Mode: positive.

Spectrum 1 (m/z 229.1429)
76.0398:5; 79.0546:4; 81.0704:11 <C6H9+>; 83.0860:15 <C6H11+>; 85.0652:5 <C5H9O+>; 91.0545:5 <C7H7+>; 93.0703:7 <C7H9+>; 95.0859:13 <C7H11+>; 97.0652:4; 97.1015:3; 99.0444:5 <C5H7O2+>; 105.0699:4; 107.0857:5 <C8H11+>; 109.1014:100 <C8H13+>; 110.1046:10; 111.0806:12 <C7H11O+>; 119.0856:11 <C9H11+>; 125.0958:5; 133.1012:4 <C10H13+ (C2H8O4 lost)>; 137.0959:10 <C9H13O+ (C3H8O3 lost)>; 147.1166:5 <C11H15+ (CH6O4 lost)>; 153.0910:6 <C9H13O2+ (C3H8O2 lost)>; 155.1063:15 <C9H15O2+ (C3H6O2 lost)>; 157.0858:3; 173.1170:34 <C9H17O3+ (C3H4O lost)>; 174.1204:4; 175.0962:8 <C8H15O4+ (C4H6 lost)>; 183.1013:3; 184.1693:8; 186.1477:3; 193.1221:4 <C12H17O2+ (2 H2O lost)>; 210.1482:9; 212.1643:9; 213.1089:4; 213.1303:4; 229.1428:53 <C12H21O4+ precursor>
-> Ion C12H21O4+, likely [M+H]+ of C12H20O4; structure open. Confidence 0.88. tR 172 s.

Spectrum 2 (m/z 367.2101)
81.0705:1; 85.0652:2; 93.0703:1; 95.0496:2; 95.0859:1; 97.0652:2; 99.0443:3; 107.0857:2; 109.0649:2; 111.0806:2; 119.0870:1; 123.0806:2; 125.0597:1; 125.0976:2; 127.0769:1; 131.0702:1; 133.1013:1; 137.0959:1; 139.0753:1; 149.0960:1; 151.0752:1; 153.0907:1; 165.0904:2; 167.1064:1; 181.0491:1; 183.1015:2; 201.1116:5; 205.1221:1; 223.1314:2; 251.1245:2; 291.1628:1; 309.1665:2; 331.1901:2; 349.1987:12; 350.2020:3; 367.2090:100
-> Losses from the precursor: 2 H2O to 331.1901. By mass alone: 133.1013 C10H13+, 125.0597 C7H9O2+, 111.0806 C7H11O+, 109.0649 C7H9O+, 107.0857 C8H11+, 99.0443 C5H7O2+, 97.0652 C6H9O+, 95.0859 C7H11+, 95.0496 C6H7O+, 93.0703 C7H9+, 85.0652 C5H9O+, 81.0705 C6H9+. tR 174 s.

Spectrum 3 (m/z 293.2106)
81.0704:27 <C6H9+>; 85.0653:24 <C5H9O+>; 93.0703:42 <C7H9+>; 95.0859:54 <C7H11+>; 99.0443:75 <C5H7O2+>; 99.0818:23; 105.0702:25 <C8H9+>; 107.0858:46 <C8H11+>; 109.0650:43 <C7H9O+>; 109.1013:30 <C8H13+>; 111.0806:28 <C7H11O+>; 119.0856:43 <C9H11+>; 121.1012:24 <C9H13+>; 123.0805:39; 125.0962:34; 127.1118:67 <C8H15O+>; 133.1012:40 <C10H13+>; 135.0804:53 <C9H11O+>; 135.1167:34 <C10H15+>; 137.0959:28 <C9H13O+>; 147.1167:40 <C11H15+>; 149.0960:35 <C10H13O+>; 151.0386:34 <C8H7O3+>; 153.0909:78 <C9H13O2+>; 155.1065:43 <C9H15O2+>; 159.1167:32 <C12H15+>; 165.1274:23 <C11H17O+>; 171.1165:25; 189.1273:27 <C13H17O+>; 193.1220:37 <C12H17O2+>; 197.0118:99; 211.0754:24; 211.1358:47; 215.0222:39; 237.0905:100; 267.0535:62
-> Ion C18H29O3+, likely [M+H]+ of C18H28O3; structure open. Confidence 0.92. tR 178 s.

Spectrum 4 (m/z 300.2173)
76.0398:100 <C2H6NO2+>; 81.0704:24 <C6H9+>; 83.0860:9 <C6H11+>; 85.0652:7 <C5H9O+>; 91.0545:6 <C7H7+>; 93.0702:11 <C7H9+>; 95.0494:8 <C6H7O+>; 95.0859:35 <C7H11+>; 97.0651:11 <C6H9O+>; 97.1015:7 <C7H13+>; 99.0444:6 <C5H7O2+>; 99.0807:9 <C6H11O+>; 101.0599:7 <C5H9O2+>; 105.0701:7 <C8H9+>; 107.0857:18 <C8H11+>; 109.1014:30 <C8H13+>; 111.0806:14 <C7H11O+>; 119.0856:13 <C9H11+>; 121.1013:12 <C9H13+>; 123.1168:17 <C9H15+>; 125.0960:7; 133.1011:18 <C10H13+>; 147.1165:11 <C11H15+>; 155.1062:6 <C9H15O2+>; 158.0922:6; 189.1635:38 <C14H21+>; 190.1667:7; 207.1741:27 <C14H23O+ (C2H7NO3 lost)>; 208.1774:6; 223.1320:9; 236.2002:6 <C15H26NO+ (CH2O2 + H2O lost)>; 254.2108:7 <C15H28NO2+ (CH2O2 lost)>; 282.1789:11; 282.2056:43 <C16H28NO3+ (H2O lost)>; 283.2105:10; 300.2170:7 <C16H30NO4+ precursor>
-> A weak lead: FA 14:1;O amide of glycine, C16H29NO4, [M+H]+. Confidence 0.58. tR 178 s.

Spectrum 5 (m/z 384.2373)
81.0704:2 <C6H9+>; 87.0445:2 <C4H7O2+>; 89.0611:2; 93.0702:2 <C7H9+>; 95.0495:2 <C6H7O+>; 95.0869:2; 97.0662:1; 99.0444:3 <C5H7O2+>; 101.0601:2 <C5H9O2+>; 107.0858:2 <C8H11+>; 109.0650:2 <C7H9O+>; 109.1025:1; 111.0807:2 <C7H11O+>; 119.0857:2 <C9H11+>; 121.1014:2 <C9H13+>; 123.0805:2; 125.0599:1 <C7H9O2+>; 125.0962:2; 127.0757:1 <C7H11O2+>; 133.1012:2 <C10H13+>; 135.0821:2; 137.0596:2 <C8H9O2+>; 137.0977:1; 145.1028:1; 149.0961:2 <C10H13O+>; 153.0928:2; 161.0978:1; 163.1135:1; 165.0908:2 <C10H13O2+>; 183.1019:2 <C10H15O3+>; 221.1535:5; 222.1575:2; 309.2084:5; 340.2104:1 <C16H31NNaO5+ (C2H4O lost)>; 366.2315:1; 384.2358:100 <C18H35NNaO6+ precursor>
-> Best ion formula, uncertain: C18H35NNaO6+. Another ion of the same compound would help confirm this. Confidence 0.78. tR 180 s.

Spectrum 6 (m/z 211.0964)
79.0548:1; 81.0704:2; 83.0496:1; 93.0703:2; 95.0495:6 <C6H7O+>; 95.0859:2; 98.9845:1; 99.0444:4; 105.0338:60 <C7H5O+ benzoyl>; 105.0700:2; 106.0370:5; 107.0857:5 <C8H11+>; 109.0650:2; 109.1013:1; 111.0806:1; 119.0856:2; 121.1013:1; 123.0804:1; 125.0959:1; 133.1011:3; 135.0804:2; 135.1166:2; 149.0596:100 <C9H9O2+ (piece *CCOC(=O)c1ccccc1)>; 150.0629:13; 151.1114:2; 153.0908:6 <C9H13O2+ (C2H2O2 lost)>; 166.1222:2; 175.1117:1; 175.1482:2; 193.1219:2; 193.1584:1
-> [M+H]+ of C11H14O4, probably 2-(2-Hydroxyethoxy)ethyl benzoate, O=C(OCCOCCO)c1ccccc1. Confidence 0.74. tR 182 s.
Candidates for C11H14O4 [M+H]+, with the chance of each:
- 2-(2-Hydroxyethoxy)ethyl benzoate, O=C(OCCOCCO)c1ccccc1 0.74
- other 0.26

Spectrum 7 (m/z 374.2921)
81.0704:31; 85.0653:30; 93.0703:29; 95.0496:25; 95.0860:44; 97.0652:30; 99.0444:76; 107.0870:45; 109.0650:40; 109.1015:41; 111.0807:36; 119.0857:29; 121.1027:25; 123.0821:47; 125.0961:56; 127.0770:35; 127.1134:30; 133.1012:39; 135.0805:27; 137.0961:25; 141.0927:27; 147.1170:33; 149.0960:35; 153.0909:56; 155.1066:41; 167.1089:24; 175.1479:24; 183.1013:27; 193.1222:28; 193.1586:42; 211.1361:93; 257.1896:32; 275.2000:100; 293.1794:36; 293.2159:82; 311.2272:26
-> By mass alone: 147.1170 C11H15+, 135.0805 C9H11O+, 133.1012 C10H13+, 119.0857 C9H11+, 111.0807 C7H11O+, 109.1015 C8H13+, 109.0650 C7H9O+, 99.0444 C5H7O2+, 97.0652 C6H9O+, 95.0860 C7H11+, 95.0496 C6H7O+, 93.0703 C7H9+, 85.0653 C5H9O+, 81.0704 C6H9+. tR 182 s.

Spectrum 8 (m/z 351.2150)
81.0703:1 <C6H9+>; 83.0497:1 <C5H7O+>; 85.0652:1 <C5H9O+>; 93.0702:1 <C7H9+>; 95.0495:1 <C6H7O+>; 95.0859:1 <C7H11+>; 97.0652:1 <C6H9O+>; 99.0445:2 <C5H7O2+>; 107.0858:1 <C8H11+>; 109.0286:1 <C6H5O2+>; 109.0650:2 <C7H9O+>; 111.0819:1; 121.0648:1 <C8H9O+>; 121.1014:1 <C9H13+>; 123.0805:2; 125.0962:2; 133.1029:1; 135.0821:1; 145.1016:1 <C11H13+>; 147.1166:1 <C11H15+>; 149.0961:1 <C10H13O+>; 153.0911:1 <C9H13O2+>; 161.0960:1 <C11H13O+>; 163.1115:1 <C11H15O+>; 165.0909:1 <C10H13O2+>; 167.0695:1 <C9H11O3+>; 167.1064:1 <C10H15O2+>; 207.1364:1 <C11H20NaO2+>; 235.0939:4 <C11H16NaO4+>; 251.1250:3 <C12H20NaO4+>; 293.1404:1; 293.1771:4; 333.2036:4 <C18H30NaO4+ (H2O lost)>; 334.2103:1; 335.1897:1; 351.2140:100 <C18H32NaO5+ precursor>
-> Best ion formula, uncertain: C18H32NaO5+. Confidence 0.56. tR 183 s.

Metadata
Listed for the study as a whole: Homo sapiens, environmental samples
Instrument: Orbitrap (Q-Exactive)
Study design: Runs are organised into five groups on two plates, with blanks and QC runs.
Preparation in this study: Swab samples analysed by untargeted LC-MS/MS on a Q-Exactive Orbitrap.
This injection: material: swab
Repository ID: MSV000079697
